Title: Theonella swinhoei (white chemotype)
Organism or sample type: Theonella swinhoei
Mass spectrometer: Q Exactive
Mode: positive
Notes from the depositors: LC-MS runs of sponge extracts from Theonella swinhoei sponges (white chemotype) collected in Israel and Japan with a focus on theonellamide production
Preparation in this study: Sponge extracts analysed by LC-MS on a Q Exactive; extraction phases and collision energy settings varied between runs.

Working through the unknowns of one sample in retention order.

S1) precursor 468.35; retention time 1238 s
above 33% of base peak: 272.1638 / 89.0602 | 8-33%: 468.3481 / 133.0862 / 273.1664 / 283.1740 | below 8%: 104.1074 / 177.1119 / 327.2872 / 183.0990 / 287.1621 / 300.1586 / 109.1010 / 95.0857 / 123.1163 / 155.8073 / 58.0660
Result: By mass alone: 133.0862 C6H13O3+, 104.1074 C5H14NO+, 89.0602 C4H9O2+.

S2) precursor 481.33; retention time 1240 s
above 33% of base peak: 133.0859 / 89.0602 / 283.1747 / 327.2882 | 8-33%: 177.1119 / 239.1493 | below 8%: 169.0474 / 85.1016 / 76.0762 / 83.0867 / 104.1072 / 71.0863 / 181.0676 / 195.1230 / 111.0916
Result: By mass alone: 89.0602 C4H9O2+, 85.1016 C6H13+.

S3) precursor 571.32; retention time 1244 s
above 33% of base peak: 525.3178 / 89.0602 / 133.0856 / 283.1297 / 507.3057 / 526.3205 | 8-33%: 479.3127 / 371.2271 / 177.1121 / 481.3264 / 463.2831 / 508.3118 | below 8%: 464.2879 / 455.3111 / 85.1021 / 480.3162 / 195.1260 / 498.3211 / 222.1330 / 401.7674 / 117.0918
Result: By mass alone: 89.0602 C4H9O2+, 85.1021 C6H13+.

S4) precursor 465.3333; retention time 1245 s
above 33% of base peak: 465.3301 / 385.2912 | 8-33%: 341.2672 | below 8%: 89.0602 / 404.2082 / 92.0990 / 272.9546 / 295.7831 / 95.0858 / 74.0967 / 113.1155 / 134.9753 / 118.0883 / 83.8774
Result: By mass alone: 95.0858 C7H11+, 89.0602 C4H9O2+, 74.0967 C4H12N+.

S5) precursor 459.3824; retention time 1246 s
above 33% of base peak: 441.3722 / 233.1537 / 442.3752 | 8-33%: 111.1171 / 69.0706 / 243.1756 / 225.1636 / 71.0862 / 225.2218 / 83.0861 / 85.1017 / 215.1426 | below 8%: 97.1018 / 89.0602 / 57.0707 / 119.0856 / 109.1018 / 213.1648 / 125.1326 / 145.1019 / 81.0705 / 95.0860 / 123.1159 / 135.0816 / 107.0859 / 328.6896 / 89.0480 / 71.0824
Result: By mass alone: 125.1326 C9H17+, 119.0856 C9H11+, 111.1171 C8H15+, 109.1018 C8H13+, 97.1018 C7H13+, 89.0602 C4H9O2+, 85.1017 C6H13+, 83.0861 C6H11+, 71.0862 C5H11+, 69.0706 C5H9+, 57.0707 C4H9+.

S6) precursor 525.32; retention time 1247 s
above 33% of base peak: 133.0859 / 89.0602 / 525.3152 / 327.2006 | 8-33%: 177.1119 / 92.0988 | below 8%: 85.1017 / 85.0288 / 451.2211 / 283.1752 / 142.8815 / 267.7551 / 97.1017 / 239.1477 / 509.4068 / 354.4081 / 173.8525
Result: By mass alone: 89.0602 C4H9O2+, 85.1017 C6H13+, 85.0288 C4H5O2+.

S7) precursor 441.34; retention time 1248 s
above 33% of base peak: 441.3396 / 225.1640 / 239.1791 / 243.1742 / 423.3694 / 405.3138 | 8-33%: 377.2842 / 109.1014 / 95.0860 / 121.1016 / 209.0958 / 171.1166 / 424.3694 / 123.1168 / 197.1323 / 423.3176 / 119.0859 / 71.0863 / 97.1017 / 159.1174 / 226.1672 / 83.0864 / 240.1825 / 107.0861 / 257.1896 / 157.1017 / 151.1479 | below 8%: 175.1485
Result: By mass alone: 159.1174 C12H15+, 157.1017 C12H13+, 123.1168 C9H15+, 121.1016 C9H13+, 119.0859 C9H11+, 109.1014 C8H13+, 107.0861 C8H11+, 97.1017 C7H13+, 95.0860 C7H11+, 83.0864 C6H11+, 71.0863 C5H11+.

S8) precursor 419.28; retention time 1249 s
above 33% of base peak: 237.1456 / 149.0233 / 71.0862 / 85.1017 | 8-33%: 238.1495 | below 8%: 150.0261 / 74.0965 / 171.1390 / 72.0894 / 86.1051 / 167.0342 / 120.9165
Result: By mass alone: 85.1017 C6H13+, 71.0862 C5H11+.

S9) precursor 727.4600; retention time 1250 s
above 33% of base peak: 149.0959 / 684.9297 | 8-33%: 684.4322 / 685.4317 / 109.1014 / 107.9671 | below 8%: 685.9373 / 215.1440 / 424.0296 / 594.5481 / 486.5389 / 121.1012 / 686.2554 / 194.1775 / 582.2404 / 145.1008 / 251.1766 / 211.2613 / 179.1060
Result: By mass alone: 121.1012 C9H13+, 109.1014 C8H13+.

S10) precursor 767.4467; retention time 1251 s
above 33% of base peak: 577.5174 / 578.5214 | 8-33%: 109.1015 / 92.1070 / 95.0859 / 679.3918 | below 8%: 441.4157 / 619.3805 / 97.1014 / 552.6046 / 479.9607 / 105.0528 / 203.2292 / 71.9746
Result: By mass alone: 109.1015 C8H13+, 97.1014 C7H13+, 95.0859 C7H11+.

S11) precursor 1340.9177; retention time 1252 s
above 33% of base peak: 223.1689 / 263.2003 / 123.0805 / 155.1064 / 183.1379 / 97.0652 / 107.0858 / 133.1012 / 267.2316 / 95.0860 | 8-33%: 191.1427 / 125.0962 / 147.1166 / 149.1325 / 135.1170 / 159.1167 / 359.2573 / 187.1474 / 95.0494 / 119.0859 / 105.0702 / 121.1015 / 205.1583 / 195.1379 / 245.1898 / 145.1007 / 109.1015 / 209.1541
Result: By mass alone: 159.1167 C12H15+, 149.1325 C11H17+, 135.1170 C10H15+, 133.1012 C10H13+, 125.0962 C8H13O+, 123.0805 C8H11O+, 121.1015 C9H13+, 119.0859 C9H11+, 109.1015 C8H13+, 107.0858 C8H11+, 105.0702 C8H9+, 97.0652 C6H9O+, 95.0860 C7H11+, 95.0494 C6H7O+.

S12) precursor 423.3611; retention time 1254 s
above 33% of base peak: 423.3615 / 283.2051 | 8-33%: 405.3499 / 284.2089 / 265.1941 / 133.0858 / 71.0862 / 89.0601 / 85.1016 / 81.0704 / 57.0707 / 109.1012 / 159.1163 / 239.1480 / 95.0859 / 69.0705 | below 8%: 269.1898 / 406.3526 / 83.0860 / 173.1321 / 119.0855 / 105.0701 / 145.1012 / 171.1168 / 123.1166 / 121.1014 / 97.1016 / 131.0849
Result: By mass alone: 171.1168 C13H15+, 145.1012 C11H13+, 123.1166 C9H15+, 121.1014 C9H13+, 119.0855 C9H11+, 109.1012 C8H13+, 105.0701 C8H9+, 97.1016 C7H13+, 95.0859 C7H11+, 89.0601 C4H9O2+, 85.1016 C6H13+, 83.0860 C6H11+, 81.0704 C6H9+, 71.0862 C5H11+, 69.0705 C5H9+, 57.0707 C4H9+.

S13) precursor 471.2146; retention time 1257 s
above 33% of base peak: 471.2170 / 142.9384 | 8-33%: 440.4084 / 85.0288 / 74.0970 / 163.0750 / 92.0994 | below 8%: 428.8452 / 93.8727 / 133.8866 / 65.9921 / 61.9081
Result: By mass alone: 85.0288 C4H5O2+, 74.0970 C4H12N+.

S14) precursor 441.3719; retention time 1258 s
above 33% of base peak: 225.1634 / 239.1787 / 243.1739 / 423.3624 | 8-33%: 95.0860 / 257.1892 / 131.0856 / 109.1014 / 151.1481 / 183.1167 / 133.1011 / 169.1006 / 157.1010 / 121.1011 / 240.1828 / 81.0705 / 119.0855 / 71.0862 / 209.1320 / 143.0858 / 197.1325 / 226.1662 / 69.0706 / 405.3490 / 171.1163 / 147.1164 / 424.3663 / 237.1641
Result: By mass alone: 157.1010 C12H13+, 151.1481 C11H19+, 143.0858 C11H11+, 133.1011 C10H13+, 131.0856 C10H11+, 121.1011 C9H13+, 119.0855 C9H11+, 109.1014 C8H13+, 95.0860 C7H11+, 81.0705 C6H9+, 71.0862 C5H11+, 69.0706 C5H9+.

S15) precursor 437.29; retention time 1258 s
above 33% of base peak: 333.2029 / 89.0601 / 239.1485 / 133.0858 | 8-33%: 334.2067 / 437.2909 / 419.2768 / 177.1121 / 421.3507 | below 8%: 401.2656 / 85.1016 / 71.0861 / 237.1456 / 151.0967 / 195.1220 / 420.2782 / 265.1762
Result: By mass alone: 89.0601 C4H9O2+, 85.1016 C6H13+, 71.0861 C5H11+.

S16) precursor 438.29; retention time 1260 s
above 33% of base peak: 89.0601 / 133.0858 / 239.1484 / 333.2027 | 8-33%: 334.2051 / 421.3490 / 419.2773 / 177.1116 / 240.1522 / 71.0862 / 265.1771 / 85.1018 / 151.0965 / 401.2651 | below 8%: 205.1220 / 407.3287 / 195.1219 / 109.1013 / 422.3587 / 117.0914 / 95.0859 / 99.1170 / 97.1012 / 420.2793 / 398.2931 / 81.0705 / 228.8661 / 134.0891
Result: By mass alone: 89.0601 C4H9O2+, 85.1018 C6H13+, 71.0862 C5H11+.

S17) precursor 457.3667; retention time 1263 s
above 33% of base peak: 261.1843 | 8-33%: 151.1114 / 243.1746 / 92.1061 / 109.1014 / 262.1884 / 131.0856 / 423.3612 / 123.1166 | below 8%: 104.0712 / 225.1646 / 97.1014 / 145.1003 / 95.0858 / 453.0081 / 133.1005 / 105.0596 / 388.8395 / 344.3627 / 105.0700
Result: By mass alone: 131.0856 C10H11+, 123.1166 C9H15+, 109.1014 C8H13+, 104.0712 C4H10NO2+, 97.1014 C7H13+, 95.0858 C7H11+.

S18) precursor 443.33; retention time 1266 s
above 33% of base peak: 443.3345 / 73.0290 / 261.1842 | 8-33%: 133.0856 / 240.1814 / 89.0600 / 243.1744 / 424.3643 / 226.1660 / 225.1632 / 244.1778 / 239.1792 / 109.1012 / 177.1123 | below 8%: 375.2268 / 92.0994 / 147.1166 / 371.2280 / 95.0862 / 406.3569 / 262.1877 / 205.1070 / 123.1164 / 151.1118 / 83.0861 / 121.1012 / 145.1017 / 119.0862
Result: By mass alone: 145.1017 C11H13+, 121.1012 C9H13+, 119.0862 C9H11+, 109.1012 C8H13+, 95.0862 C7H11+, 89.0600 C4H9O2+, 83.0861 C6H11+, 73.0290 C3H5O2+.

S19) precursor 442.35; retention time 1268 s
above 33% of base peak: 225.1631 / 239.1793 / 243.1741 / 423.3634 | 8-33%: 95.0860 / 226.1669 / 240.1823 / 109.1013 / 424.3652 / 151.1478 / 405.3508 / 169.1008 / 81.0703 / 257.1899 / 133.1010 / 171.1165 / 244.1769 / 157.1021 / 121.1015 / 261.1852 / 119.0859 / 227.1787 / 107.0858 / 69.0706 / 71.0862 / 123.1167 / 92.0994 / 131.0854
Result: By mass alone: 157.1021 C12H13+, 133.1010 C10H13+, 131.0854 C10H11+, 123.1167 C9H15+, 121.1015 C9H13+, 119.0859 C9H11+, 109.1013 C8H13+, 107.0858 C8H11+, 95.0860 C7H11+, 81.0703 C6H9+, 71.0862 C5H11+, 69.0706 C5H9+.
